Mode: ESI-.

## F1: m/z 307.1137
55.0213	35
59.0133	999	C2H3O2-
71.0086	105
73.0297	70	C3H5O2-
83.0134	105	C4H3O2-
86.0271	197
89.0242	175	C3H5O3-
100.0404	743	C4H6NO2-
101.0252	175	C4H5O3-
119.0346	175	C4H7O4-
-> Likely formula C11H20N2O8 ([M-H]-, ion C11H19N2O8-). Elutes at 415 s.
Candidates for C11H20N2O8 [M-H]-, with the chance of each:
- Tn Antigen, CC(=O)NC1C(OCC(N)C(=O)O)OC(CO)C(O)C1O: 0.25
- not listed: 0.75

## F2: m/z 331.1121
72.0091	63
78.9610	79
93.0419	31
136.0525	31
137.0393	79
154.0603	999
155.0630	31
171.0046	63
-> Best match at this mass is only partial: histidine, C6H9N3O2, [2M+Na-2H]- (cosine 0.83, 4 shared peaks). Low-mass fragments fit 72.0091 C2H2NO2-. Elutes at 419 s.

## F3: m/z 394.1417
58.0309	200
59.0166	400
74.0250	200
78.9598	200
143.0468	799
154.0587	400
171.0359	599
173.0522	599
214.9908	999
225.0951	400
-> Low-mass fragments fit 74.0250 C2H4NO2-, 58.0309 C2H4NO-. Often a marker: 74.0250 (glycinate); isomers are possible. Elutes at 414 s.

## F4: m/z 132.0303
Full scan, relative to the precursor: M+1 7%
71.0145	916	C3H3O2- (CH3NO2 lost)
72.0138	366
88.0418	999	C3H6NO2- (CO2 lost)
114.9991	183
-> Likely Aspartic acid, NC(CC(=O)O)C(=O)O (C4H7NO4, [M-H]-). Likely class: Carboxylic acids and derivatives. Elutes at 406 s.
Candidates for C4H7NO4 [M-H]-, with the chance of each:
- Aspartic acid, NC(CC(=O)O)C(=O)O: 0.83
- 3-amino-4-hydroxy-2-oxobutanoic acid, NC(CO)C(=O)C(=O)O: 0.03
- not listed: 0.14

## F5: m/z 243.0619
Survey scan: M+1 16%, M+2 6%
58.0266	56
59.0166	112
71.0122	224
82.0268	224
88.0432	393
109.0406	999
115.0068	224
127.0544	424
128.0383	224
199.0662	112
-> Ion formula C9H11N2O6-; adduct and structure open. A better scan would help confirm this. Much of the strong signal is not assigned to this ion. Elutes at 406 s.

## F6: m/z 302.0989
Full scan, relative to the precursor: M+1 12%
71.0133	424	C3H3O2-
82.0318	258
88.0392	777	C3H6NO2-
115.0021	590
115.0504	529	C4H7N2O2-
127.0495	999
141.0687	366
168.0826	189
169.0622	234	C7H9N2O3-
186.0853	450
-> Likely formula C11H17N3O7 ([M-H]-, ion C11H16N3O7-). Likely class: Carboxylic acids and derivatives. Elutes at 410 s.
Candidates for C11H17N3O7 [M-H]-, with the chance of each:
- CC(=O)NC(CCC(N)=O)C(=O)NC(CC(=O)O)C(=O)O (in silico): 0.21
- not listed: 0.79

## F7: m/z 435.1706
88.0419	389
100.0390	300
113.0352	131	C4H5N2O2-
114.0203	131	C4H4NO3-
170.0944	131	C7H12N3O2-
185.0575	164	C7H9N2O4-
196.0759	391	C13H10NO-
214.0830	999	C8H12N3O4-
285.1193	131
435.1760	417	precursor
-> Likely formula C16H28N4O10 ([M-H]-, ion C16H27N4O10-). A better scan would help confirm this. Elutes at 403 s.
Candidates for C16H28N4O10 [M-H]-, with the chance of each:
- CC(=O)NC1C(NC(=O)CC(N)C(=O)NC(C(=O)O)C(C)O)OC(CO)C(O)C1O (in silico): 0.10
- not listed: 0.90

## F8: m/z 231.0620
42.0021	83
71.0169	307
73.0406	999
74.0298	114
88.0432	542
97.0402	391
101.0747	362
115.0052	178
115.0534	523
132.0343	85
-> Low-mass fragments fit 73.0406 C2H5N2O-. Elutes at 404 s.

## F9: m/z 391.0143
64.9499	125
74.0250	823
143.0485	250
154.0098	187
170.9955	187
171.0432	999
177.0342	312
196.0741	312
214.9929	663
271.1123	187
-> Low-mass fragments fit 74.0250 C2H4NO2-. Often a marker: 74.0250 (glycinate); isomers are possible. Elutes at 414 s.

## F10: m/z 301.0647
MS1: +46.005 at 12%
78.9609	364
88.0405	487	C3H6NO2-
102.0546	604	C4H8NO2-
114.0218	145	CH5FNO4-
115.0052	218	CH4FO5-
128.0350	291
132.0278	999
146.0452	559	C5H8NO4-
154.0655	145
168.0316	145
-> Likely formula C7H12N2O4 ([M+CF3COO]-, ion C9H12F3N2O6-). Another ion of the same compound would help confirm this. Elutes at 407 s.

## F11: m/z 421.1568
59.0165	221
96.0076	295
100.0390	369
101.0252	369	C4H5O3-
114.0188	451	C4H4NO3-
154.0602	999
182.0609	295	C12H8NO-
200.0704	516
215.1513	221	C9H19N4O2-
421.1533	439	precursor
-> Likely formula C15H26N4O10 ([M-H]-, ion C15H25N4O10-). A better scan would help confirm this. Elutes at 410 s.

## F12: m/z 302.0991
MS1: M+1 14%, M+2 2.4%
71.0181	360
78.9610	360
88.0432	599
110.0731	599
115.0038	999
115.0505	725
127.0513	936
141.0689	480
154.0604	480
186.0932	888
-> Likely formula C11H17N3O7 ([M-H]-, ion C11H16N3O7-). Elutes at 415 s.

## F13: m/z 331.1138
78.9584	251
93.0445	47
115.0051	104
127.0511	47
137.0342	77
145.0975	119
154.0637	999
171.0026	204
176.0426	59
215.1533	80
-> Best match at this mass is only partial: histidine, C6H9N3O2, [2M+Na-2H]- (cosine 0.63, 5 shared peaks). Low-mass fragments fit 145.0975 C6H13N2O2-. Elutes at 410 s.

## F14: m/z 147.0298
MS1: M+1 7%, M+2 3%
41.0406	37
55.0203	37
57.0354	999	C3H5O- (C2H2O4 lost)
85.0291	410	C4H5O2- (CH2O3 lost)
101.0281	232
103.0407	139	C4H7O3- (CO2 lost)
103.0592	74
129.0243	37
-> Ion formula C5H7O5-; adduct and structure open. A better scan would help confirm this. Elutes at 404 s.

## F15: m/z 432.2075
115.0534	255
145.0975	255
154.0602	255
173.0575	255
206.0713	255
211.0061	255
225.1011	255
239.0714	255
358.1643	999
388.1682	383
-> Low-mass fragments fit 145.0975 C6H13N2O2-. Elutes at 413 s.

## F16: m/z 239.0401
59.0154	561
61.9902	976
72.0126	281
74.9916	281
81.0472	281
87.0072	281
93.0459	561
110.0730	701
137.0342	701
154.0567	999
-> Low-mass fragments fit 87.0072 C3H3O3-. Elutes at 410 s.

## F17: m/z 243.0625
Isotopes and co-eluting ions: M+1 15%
61.9858	73
67.0341	146
71.0145	146	C3H3O2-
78.9597	219
82.0267	146
88.0365	73
99.0562	146	C4H7N2O-
109.0420	999	C5H5N2O-
127.0511	762	C5H7N2O2-
128.0398	146
-> [M-H]- of C9H12N2O6; a weak lead is PyroGlu-Asp, O=C(O)CC(NC(=O)C1CCC(=O)N1)C(=O)O or something close to it. Elutes at 412 s.
Candidates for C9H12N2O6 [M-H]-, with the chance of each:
- PyroGlu-Asp, O=C(O)CC(NC(=O)C1CCC(=O)N1)C(=O)O: 0.65
- not listed: 0.35

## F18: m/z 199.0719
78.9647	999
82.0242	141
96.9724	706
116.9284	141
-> Ion formula C8H11N2O4-; adduct and structure open. Another ion of the same compound would help confirm this. Much of the strong signal is not assigned to this ion. Elutes at 412 s.

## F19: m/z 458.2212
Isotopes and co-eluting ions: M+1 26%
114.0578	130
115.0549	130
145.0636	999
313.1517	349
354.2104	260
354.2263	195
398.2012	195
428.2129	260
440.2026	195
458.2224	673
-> Neutral losses: CH2O to 428.2129, C2H4O2 to 398.2012. Elutes at 407 s.

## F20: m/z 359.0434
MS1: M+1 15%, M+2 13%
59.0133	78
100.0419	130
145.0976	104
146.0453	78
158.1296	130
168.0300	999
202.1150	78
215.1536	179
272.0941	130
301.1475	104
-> Low-mass fragments fit 59.0133 C2H3O2-. Elutes at 405 s.

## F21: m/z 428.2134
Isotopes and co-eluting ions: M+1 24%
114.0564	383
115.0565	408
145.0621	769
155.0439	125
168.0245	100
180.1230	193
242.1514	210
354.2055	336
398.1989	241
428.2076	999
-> Low-mass fragments fit 114.0564 C5H8NO2-. Elutes at 405 s.

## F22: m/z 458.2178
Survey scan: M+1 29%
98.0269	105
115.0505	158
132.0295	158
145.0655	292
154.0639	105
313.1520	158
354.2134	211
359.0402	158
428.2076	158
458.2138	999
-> Neutral losses: CH2O to 428.2076. Low-mass fragments fit 115.0505 C4H7N2O2-. Elutes at 406 s.

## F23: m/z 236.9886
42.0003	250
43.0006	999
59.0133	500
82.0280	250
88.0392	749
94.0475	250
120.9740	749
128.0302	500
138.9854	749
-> Low-mass fragments fit 88.0392 C3H6NO2-. Elutes at 412 s.

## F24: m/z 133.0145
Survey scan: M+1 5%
41.0037	338	C2HO- (C2H4O4 lost)
43.0200	870	C2H3O- (C2H2O4 lost)
44.9988	99	CHO2- (C3H4O3 lost)
59.0144	51	C2H3O2- (C2H2O3 lost)
71.0134	999	C3H3O2- (CH2O3 lost)
72.9950	565
115.0038	84	C4H3O4- (H2O lost)
-> Ion formula C4H5O5-; adduct and structure open. A better scan would help confirm this. Elutes at 415 s.

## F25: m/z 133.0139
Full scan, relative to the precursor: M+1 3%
41.0046	239	C2HO- (C2H4O4 lost)
43.0209	596
45.0017	77
59.0134	79	C2H3O2- (C2H2O3 lost)
71.0134	999	C3H3O2- (CH2O3 lost)
72.9938	550	C2HO3- (C2H4O2 lost)
115.0039	112	C4H3O4- (H2O lost)
-> Ion formula C4H5O5-; adduct and structure open. A better scan would help confirm this. Elutes at 417 s.

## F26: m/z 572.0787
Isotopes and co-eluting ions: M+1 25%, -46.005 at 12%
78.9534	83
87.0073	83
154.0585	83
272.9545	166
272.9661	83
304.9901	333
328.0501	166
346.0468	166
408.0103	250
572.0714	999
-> Low-mass fragments fit 87.0073 C3H3O3-. Elutes at 409 s.

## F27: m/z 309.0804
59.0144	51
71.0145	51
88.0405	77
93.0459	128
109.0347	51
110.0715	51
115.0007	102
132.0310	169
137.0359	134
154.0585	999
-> Low-mass fragments fit 88.0405 C3H6NO2-, 71.0145 C3H3O2-, 59.0144 C2H3O2-. Elutes at 408 s.

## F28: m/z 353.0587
58.0298	108	C2H4NO-
74.0238	172	C2H4NO2-
85.0395	35
99.0563	261	C4H7N2O-
100.0039	26
131.0448	38
143.0467	971	C5H7N2O3-
160.0081	23
175.0133	98
177.0360	999
-> [M-H]- of C10H18N4O6S2; a weak lead is Cys-Gly disulfide, NC(CSSCC(N)C(=O)NCC(=O)O)C(=O)NCC(=O)O or something close to it. Likely class: Carboxylic acids and derivatives. Elutes at 418 s.
Candidates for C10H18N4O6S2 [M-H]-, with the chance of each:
- Cys-Gly disulfide, NC(CSSCC(N)C(=O)NCC(=O)O)C(=O)NCC(=O)O: 0.68
- not listed: 0.32

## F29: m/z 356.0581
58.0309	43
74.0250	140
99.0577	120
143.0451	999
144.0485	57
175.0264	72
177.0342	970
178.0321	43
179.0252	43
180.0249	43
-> Tentative formulas, best first: C10H18N3O7S2- (95% of fragment height). Low-mass fragments fit 143.0451 C5H7N2O3-, 99.0577 C4H7N2O-, 74.0250 C2H4NO2-. Elutes at 414 s.

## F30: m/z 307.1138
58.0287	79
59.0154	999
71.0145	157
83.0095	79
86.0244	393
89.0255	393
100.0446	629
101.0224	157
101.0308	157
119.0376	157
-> Ion formula C11H19N2O8-; adduct and structure open. A better scan would help confirm this. Much of the strong signal is not assigned to this ion. Elutes at 412 s.

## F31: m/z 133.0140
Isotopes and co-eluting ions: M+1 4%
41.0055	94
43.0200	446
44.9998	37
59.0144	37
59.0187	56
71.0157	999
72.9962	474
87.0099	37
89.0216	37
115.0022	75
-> Ion formula C4H5O5-; adduct and structure open. A better scan would help confirm this. Much of the strong signal is not assigned to this ion. Elutes at 419 s.

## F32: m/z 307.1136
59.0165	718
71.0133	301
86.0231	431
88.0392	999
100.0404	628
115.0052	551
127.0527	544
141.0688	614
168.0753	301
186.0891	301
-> Ion formula C11H19N2O8-; adduct and structure open. A better scan would help confirm this. Elutes at 411 s.

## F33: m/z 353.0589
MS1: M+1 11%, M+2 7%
40.0191	31
58.0309	66	C2H4NO-
74.0250	157	C2H4NO2-
85.0421	24
99.0564	282	C4H7N2O-
100.0054	22
131.0449	35
143.0468	907	C5H7N2O3-
175.0152	105
177.0323	999	C5H9N2O3S-
-> [M-H]- of C10H18N4O6S2; a weak lead is Cys-Gly disulfide, NC(CSSCC(N)C(=O)NCC(=O)O)C(=O)NCC(=O)O or something close to it. Likely class: Carboxylic acids and derivatives. Elutes at 414 s.
Candidates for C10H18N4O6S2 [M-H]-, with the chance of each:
- Cys-Gly disulfide, NC(CSSCC(N)C(=O)NCC(=O)O)C(=O)NCC(=O)O: 0.68
- not listed: 0.32

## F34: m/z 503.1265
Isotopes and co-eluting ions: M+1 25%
78.9622	62
96.9752	62
155.0419	31
282.0242	124	C4H13NO11P-
282.0455	206	C8H12NO10-
300.0509	274	C8H15NO9P-
335.0732	62
358.1776	62
402.0603	62	C15H17NO10P-
503.1322	999	precursor
-> Likely formula C16H29N2O14P ([M-H]-, ion C16H28N2O14P-). A better scan would help confirm this. Elutes at 407 s.
Candidates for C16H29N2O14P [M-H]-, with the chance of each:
- CC(=O)NC1C(OP(=O)(O)OC2OC(CO)C(O)C(O)C2NC(C)=O)OC(CO)C(O)C1O: 0.16
- diacetylchitobiose-6'-phosphate, CC(=O)NC1C(O)OC(CO)C(OC2OC(COP(=O)(O)O)C(O)C(O)C2NC(C)=O)C1O: 0.13
- alpha-ManpAc-(1-P-6)-ManpAc, CC(=O)NC1C(O)OC(COP(=O)(O)OC2OC(CO)C(O)C(O)C2NC(C)=O)C(O)C1O: 0.10
- CC(=O)NC1C(O)OC(COC2OC(CO)C(OP(=O)(O)O)C(O)C2NC(C)=O)C(O)C1O: 0.08
- not listed: 0.53

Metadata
Species: Homo sapiens
Mass spectrometer: ABI Sciex 6600 TripleTOF
Genotype: wild type
Material: Cultured cells
Strain: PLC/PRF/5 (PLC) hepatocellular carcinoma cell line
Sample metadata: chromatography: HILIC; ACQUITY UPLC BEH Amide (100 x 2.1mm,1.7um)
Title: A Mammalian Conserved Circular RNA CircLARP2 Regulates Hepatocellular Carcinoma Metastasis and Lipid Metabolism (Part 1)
